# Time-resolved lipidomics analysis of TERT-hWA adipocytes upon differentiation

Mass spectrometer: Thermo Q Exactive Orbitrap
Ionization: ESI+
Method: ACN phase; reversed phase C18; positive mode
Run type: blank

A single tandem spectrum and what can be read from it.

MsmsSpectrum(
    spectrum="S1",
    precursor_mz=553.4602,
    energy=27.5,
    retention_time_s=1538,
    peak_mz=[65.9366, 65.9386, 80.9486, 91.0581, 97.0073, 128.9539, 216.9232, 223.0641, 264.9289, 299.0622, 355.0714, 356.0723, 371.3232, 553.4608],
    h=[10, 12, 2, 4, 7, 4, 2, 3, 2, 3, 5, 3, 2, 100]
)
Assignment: The ion is C35H62NaO3+. Another ion of the same compound would help confirm this.
